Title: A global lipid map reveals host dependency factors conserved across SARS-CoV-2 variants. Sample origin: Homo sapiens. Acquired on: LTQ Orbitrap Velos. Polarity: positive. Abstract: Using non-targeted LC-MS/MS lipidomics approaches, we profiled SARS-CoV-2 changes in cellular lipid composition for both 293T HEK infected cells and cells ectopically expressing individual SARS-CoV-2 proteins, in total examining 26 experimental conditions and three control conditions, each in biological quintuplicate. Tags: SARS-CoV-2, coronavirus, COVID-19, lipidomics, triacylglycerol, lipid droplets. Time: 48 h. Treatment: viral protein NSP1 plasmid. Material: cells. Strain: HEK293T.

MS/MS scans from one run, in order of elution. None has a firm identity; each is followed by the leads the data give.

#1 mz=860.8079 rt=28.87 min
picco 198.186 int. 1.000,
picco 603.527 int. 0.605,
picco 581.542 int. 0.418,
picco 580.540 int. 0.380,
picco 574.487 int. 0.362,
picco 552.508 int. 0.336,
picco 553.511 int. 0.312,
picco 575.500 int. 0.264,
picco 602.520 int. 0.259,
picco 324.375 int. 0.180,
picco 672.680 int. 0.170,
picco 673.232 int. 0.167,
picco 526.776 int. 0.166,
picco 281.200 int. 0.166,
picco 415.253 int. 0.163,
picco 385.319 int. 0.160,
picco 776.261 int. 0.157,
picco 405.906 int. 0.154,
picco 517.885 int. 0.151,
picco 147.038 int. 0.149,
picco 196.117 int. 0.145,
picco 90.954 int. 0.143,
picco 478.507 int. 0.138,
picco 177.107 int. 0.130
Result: Ion formula probably C55H106NO5+.

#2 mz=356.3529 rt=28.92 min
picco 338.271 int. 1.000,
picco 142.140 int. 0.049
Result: The ion is C22H46NO2+. Much of the strong signal is not assigned to this ion.

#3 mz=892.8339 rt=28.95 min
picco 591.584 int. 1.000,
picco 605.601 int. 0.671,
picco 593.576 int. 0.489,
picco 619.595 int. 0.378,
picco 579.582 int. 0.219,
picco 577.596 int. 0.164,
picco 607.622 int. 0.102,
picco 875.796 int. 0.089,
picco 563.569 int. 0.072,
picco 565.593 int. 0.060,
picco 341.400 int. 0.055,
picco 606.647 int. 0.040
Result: The ion is C56H110NO6+. This scan alone may not settle the call.

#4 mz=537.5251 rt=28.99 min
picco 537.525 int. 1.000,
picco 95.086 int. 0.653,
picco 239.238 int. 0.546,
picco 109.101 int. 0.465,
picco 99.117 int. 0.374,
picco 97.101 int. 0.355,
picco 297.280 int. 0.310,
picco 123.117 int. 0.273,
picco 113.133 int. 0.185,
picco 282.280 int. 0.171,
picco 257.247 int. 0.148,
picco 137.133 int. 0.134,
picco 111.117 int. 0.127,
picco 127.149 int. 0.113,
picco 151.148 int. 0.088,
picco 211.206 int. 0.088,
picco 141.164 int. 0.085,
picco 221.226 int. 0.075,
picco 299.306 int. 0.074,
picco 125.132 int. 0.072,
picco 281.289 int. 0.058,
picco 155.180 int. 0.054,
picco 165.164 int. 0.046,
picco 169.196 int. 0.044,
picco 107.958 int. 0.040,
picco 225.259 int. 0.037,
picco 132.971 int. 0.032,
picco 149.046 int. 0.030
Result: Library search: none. Tentative formulas, best first: C35H69O3+ 0.89. The first would be C35H68O3 as [M+H]+. Under C35H69O3+: main product ions: 297.280 C19H37O2+, 257.247 C16H33O2+, 239.238 C16H31O+, 221.226 C16H29+, 211.206 C14H27O+, 169.196 C12H25+, 165.164 C12H21+, 155.180 C11H23+, 151.148 C11H19+, 141.164 C10H21+, 137.133 C10H17+, 127.149 C9H19+, 125.132 C9H17+, 123.117 C9H15+, 113.133 C8H17+, 111.117 C8H15+, 109.101 C8H13+, 99.117 C7H15+, 97.101 C7H13+, 95.086 C7H11+.

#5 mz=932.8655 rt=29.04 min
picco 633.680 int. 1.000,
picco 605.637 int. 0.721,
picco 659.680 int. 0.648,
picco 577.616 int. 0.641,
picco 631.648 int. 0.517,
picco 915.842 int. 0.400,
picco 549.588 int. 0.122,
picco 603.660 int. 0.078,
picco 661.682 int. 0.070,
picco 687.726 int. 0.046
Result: The ion is C59H114NO6+. This scan alone may not settle the call.

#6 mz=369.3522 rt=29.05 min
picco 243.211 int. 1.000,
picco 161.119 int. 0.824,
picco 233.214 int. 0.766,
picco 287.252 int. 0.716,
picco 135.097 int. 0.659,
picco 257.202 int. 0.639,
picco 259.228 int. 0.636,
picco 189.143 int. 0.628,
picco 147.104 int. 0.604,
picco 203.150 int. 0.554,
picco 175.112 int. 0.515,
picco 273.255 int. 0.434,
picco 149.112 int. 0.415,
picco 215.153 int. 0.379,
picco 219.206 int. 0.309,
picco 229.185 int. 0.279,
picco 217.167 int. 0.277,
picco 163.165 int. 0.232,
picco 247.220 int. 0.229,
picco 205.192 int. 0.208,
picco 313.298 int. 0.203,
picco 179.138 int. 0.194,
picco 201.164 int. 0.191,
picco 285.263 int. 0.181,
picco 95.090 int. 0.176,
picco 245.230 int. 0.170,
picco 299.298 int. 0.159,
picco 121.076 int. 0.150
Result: Ion formula probably C27H45+. Much of the strong signal is not assigned to this ion.

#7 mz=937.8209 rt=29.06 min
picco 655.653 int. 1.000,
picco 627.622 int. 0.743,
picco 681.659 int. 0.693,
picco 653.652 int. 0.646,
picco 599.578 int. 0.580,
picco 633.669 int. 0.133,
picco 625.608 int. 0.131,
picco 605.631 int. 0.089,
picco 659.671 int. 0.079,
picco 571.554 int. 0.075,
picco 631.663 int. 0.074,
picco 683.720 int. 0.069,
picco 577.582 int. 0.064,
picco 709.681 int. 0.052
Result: Ion formula probably C61H109O6+. This scan alone may not settle the call.

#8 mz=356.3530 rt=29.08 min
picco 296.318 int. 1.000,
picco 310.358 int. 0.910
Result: The ion is C22H46NO2+.
